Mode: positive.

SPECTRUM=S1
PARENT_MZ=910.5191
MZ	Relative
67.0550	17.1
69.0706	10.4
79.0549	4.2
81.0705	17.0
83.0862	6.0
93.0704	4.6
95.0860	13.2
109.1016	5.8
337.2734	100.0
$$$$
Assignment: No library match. Formula: undetermined. Low-mass fragments fit 109.1016 C8H13+, 95.0860 C7H11+, 81.0705 C6H9+. CE 27.5.

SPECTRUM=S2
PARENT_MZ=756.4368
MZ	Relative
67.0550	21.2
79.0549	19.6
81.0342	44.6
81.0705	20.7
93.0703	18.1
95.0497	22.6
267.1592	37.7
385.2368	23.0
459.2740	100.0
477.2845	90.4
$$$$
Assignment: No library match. Candidate ion formulas, none certain: C39H68NO9P2+ (score 0.09, explains 79%). Low-mass fragments fit 95.0497 C6H7O+, 93.0703 C7H9+. CE 27.5.

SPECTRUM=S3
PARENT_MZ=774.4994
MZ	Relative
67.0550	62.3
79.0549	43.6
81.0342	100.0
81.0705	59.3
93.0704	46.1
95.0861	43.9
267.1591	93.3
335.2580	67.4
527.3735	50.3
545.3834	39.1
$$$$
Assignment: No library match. Formula: undetermined. Low-mass fragments fit 95.0861 C7H11+, 93.0704 C7H9+. CE 27.5.

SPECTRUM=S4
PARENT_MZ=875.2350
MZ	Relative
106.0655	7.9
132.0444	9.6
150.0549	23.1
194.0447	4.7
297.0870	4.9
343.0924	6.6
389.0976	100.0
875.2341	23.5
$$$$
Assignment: Best ion formula, uncertain: C39H43N2O21+. CE 27.5.
Ranked candidates for C39H42N2O21 [M+H]+: O=C(C=Cc1ccc(O)c(O)c1)OCC1OC(Oc2cc3c(cc2O)CC(C(=O)O)N3C=CC2=CC(C(=O)O)=NC(C(=O)O)C2)C(OC2OC(CO)C(O)C(O)C2O)C(O)C1O: 0.10; O=C(C=Cc1ccc(O)cc1)OC1C(OC2C(Oc3cc4c(cc3O)N(CC=C3C=C(C(=O)O)NC(C(=O)O)C3)C(C(=O)O)C4)OC(CO)C(O)C2O)OC(C(=O)O)C(O)C1O: 0.09; none of these: 0.81
Peak formulas, by exact mass: m/z 106.0655 C7H8N+; m/z 132.0444 C8H6NO+; m/z 150.0549 C8H8NO2+; m/z 194.0447 C9H8NO4+; m/z 297.0870 C16H13N2O4+; m/z 343.0924 C17H15N2O6+; m/z 875.2341 C39H43N2O21+ precursor

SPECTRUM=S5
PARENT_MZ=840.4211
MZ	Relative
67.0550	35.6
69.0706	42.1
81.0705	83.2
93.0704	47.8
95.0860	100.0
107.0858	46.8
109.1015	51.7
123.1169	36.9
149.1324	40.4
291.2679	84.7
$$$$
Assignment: Best ion formula, uncertain: C38H66NO19+. CE 27.5.
Peak formulas, by exact mass: m/z 67.0550 C5H7+; m/z 69.0706 C5H9+; m/z 81.0705 C6H9+; m/z 93.0704 C7H9+; m/z 95.0860 C7H11+; m/z 107.0858 C8H11+; m/z 109.1015 C8H13+; m/z 123.1169 C9H15+; m/z 149.1324 C11H17+; m/z 291.2679 C20H35O+

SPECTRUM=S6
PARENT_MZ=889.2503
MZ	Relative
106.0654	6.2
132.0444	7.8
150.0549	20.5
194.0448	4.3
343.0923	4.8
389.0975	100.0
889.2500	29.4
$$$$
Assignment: Best ion formula, uncertain: C40H45N2O21+. CE 27.5.
Peak formulas, by exact mass: m/z 106.0654 C7H8N+; m/z 132.0444 C8H6NO+; m/z 150.0549 C8H8NO2+; m/z 194.0448 C9H8NO4+; m/z 343.0923 C17H15N2O6+; m/z 889.2500 C40H45N2O21+ precursor

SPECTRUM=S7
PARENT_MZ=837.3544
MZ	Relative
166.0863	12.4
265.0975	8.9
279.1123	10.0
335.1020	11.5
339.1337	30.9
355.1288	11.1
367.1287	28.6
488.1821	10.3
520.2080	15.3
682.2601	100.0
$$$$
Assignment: C42H53N4O14+; most likely C42H52N4O14 as [M+H]+. No structure assigned. CE 27.5.
Peak formulas, by exact mass: m/z 166.0863 C9H12NO2+; m/z 265.0975 C16H13N2O2+; m/z 279.1123 C17H15N2O2+; m/z 335.1020 C19H15N2O4+; m/z 339.1337 C19H19N2O4+; m/z 355.1288 C19H19N2O5+; m/z 367.1287 C20H19N2O5+; m/z 488.1821 C27H26N3O6+; m/z 520.2080 C28H30N3O7+; m/z 682.2601 C34H40N3O12+ (C8H13NO2 lost)

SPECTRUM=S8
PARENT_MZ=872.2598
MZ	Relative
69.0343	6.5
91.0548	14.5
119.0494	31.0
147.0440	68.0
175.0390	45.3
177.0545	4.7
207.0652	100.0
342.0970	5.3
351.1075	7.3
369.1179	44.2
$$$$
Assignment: Best ion formula, uncertain: C41H46NO20+. CE 27.5.
Ranked candidates for C41H45NO20 [M+H]+: COc1cc(C=CC(=O)OCC2OC(OCC3OC(Oc4cc5c(cc4O)CC(C(=O)O)N5C(=O)C=Cc4ccc(O)cc4)C(O)C(O)C3O)C(O)C(O)C2O)cc(OC)c1O: 0.10; none of these: 0.90
Peak formulas, by exact mass: m/z 69.0343 C4H5O+; m/z 91.0548 C7H7+; m/z 119.0494 C8H7O+; m/z 147.0440 C9H7O2+; m/z 175.0390 C10H7O3+; m/z 177.0545 C10H9O3+; m/z 207.0652 C11H11O4+; m/z 342.0970 C18H16NO6+; m/z 351.1075 C17H19O8+; m/z 369.1179 C17H21O9+

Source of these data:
Source given for the study: Portulaca oleracea
Mass spectrometer: Q Exactive
Title: Reference metabolome of Portulaca oleracea, several tissues, redundant spectra removed
